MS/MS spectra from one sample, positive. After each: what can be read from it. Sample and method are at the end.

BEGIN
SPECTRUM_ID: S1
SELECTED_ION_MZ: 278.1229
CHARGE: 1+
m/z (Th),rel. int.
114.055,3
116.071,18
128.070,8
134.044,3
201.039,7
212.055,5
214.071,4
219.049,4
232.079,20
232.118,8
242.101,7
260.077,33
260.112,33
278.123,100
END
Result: Likely formula C11H19NO7 ([M+H]+, ion C11H20NO7+). RT = 58 s.
Annotated peaks: 114.055: C5H8NO2+; 116.071: C5H10NO2+; 128.070: C6H10NO2+; 134.044: C4H8NO4+; 201.039: C8H9O6+ loss of C3H11NO; 212.055: C9H10NO5+ loss of C2H10O2; 214.071: C9H12NO5+ loss of C2H8O2; 219.049: C8H11O7+ loss of C3H9N; 232.118: C10H18NO5+ loss of CH2O2; 242.101: C11H16NO5+ loss of 2 H2O; 260.112: C11H18NO6+ loss of H2O; 278.123: C11H20NO7+ precursor
Structure candidates for C11H19NO7 [M+H]+, most likely first: N-(1-Deoxy-1-fructosyl)proline, O=C(O)C1CCCN1CC1(O)OC(CO)C(O)C1O: 7%; O=C(CN1CCCC1C(=O)O)C(O)C(O)C(O)CO: 7%; O=C(O)C1CCCN1CC1(O)OCC(O)C(O)C1O: 6%; other: 80%

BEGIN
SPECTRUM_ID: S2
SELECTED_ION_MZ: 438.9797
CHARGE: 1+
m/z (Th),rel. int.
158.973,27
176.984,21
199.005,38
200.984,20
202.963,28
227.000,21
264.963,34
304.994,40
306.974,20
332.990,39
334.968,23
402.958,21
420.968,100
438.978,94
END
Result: Likely inorganic or metal-containing ion. RT = 66 s

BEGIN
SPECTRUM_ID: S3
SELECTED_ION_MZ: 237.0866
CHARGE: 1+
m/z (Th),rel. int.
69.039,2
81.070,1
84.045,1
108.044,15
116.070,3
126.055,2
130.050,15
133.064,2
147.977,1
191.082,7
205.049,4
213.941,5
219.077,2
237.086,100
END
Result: Likely formula C11H12N2O4 ([M+H]+, ion C11H13N2O4+). Class: Carboxylic acids and derivatives. RT = 67 s.
Annotated peaks: 81.070: C6H9+; 84.045: C4H6NO+; 108.044: C6H6NO+; 116.070: C5H10NO2+; 126.055: C6H8NO2+; 130.050: C5H8NO3+; 133.064: C9H9O+; 191.082: C10H11N2O2+ loss of CH2O2; 237.086: C11H13N2O4+ precursor

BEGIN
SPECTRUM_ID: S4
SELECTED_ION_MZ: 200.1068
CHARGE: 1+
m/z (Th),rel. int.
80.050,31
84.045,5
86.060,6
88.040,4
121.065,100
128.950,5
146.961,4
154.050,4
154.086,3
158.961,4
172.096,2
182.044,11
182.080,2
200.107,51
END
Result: Ion formula C13H14NO+; adduct and structure open. RT = 88 s.
Annotated peaks: 80.050: C5H6N+; 84.045: C4H6NO+; 86.060: C4H8NO+; 121.065: C8H9O+ loss of C5H5N; 200.107: C13H14NO+ precursor
Structure candidates, most likely first: 4-(2-pyridin-1-ium-1-ylethyl)phenolate, [O-]c1ccc(CC[n+]2ccccc2)cc1 as [M]+: 49%; 2-(2-pyridin-1-ium-1-ylethyl)phenol, Oc1ccccc1CC[n+]1ccccc1 as [M]+: 7%; other: 44%

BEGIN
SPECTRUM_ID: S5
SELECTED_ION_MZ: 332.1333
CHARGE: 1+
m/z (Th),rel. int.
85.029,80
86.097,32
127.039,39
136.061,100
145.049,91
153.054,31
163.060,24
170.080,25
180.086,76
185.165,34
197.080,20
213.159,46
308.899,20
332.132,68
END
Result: Ion formula C14H22NO8+; adduct and structure open. RT = 102 s.
Annotated peaks: 85.029: C4H5O2+; 127.039: C6H7O3+; 145.049: C6H9O4+; 153.054: C8H9O3+; 163.060: C6H11O5+; 170.080: C8H12NO3+; 180.086: C6H14NO5+; 197.080: C10H13O4+; 332.132: C14H22NO8+ precursor

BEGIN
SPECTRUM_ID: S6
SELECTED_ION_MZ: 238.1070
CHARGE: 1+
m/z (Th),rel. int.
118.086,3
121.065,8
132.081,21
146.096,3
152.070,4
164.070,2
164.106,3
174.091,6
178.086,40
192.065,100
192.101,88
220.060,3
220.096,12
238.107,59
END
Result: Likely formula C12H15NO4 ([M+H]+, ion C12H16NO4+). Class: Carboxylic acids and derivatives. This scan alone may not settle the call. RT = 108 s.
Annotated peaks: 121.065: C8H9O+; 132.081: C9H10N+; 152.070: C8H10NO2+ loss of C4H6O2; 174.091: C11H12NO+ loss of CH2O2 + H2O; 178.086: C10H12NO2+ loss of C2H4O2; 192.065: C10H10NO3+ loss of C2H6O; 192.101: C11H14NO2+ loss of CH2O2; 220.096: C12H14NO3+ loss of H2O; 238.107: C12H16NO4+ precursor
Structure candidates for C12H15NO4 [M+H]+, most likely first: 1-carboxyethylphenylalanine, CC(NC(Cc1ccccc1)C(=O)O)C(=O)O: 30%; other: 70%

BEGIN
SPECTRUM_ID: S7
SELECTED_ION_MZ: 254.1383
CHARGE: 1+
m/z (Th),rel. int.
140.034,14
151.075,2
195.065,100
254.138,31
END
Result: Likely formula C13H20NO4 ([M]+, ion C13H20NO4+). RT = 117 s.
Annotated peaks: 140.034: C6H6NO3+; 195.065: C10H11O4+ loss of C3H9N; 254.138: C13H20NO4+ precursor
Structure candidates for C13H20NO4 [M]+, most likely first: 2-(4-hydroxy-3-methoxybenzoyl)oxyethyl-trimethylazanium, COc1cc(C(=O)OCC[N+](C)(C)C)ccc1O (in silico): 17%; other: 83%

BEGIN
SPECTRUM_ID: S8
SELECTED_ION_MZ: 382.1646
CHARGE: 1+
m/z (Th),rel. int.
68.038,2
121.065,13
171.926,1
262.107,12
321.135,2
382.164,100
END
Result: Likely formula C22H23NO5 ([M+H]+, ion C22H24NO5+). RT = 138 s.
Annotated peaks: 121.065: C8H9O+; 262.107: C14H16NO4+; 321.135: C20H19NO3+•; 382.164: C22H24NO5+ precursor

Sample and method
Species: Solanum cladotrichum
Instrument: Q Exactive Plus
Study design: Herbarium leaf specimens from 15 Solanum species were profiled by untargeted LC-MS/MS. The design is a survey of species chemistry, with no treatment groups.
Preparation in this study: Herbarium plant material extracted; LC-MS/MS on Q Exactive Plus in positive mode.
Material: herbarium plant specimen
Method: positive mode, Q Exactive Plus
Data set: RFA Herbarium Solanum samples 2018
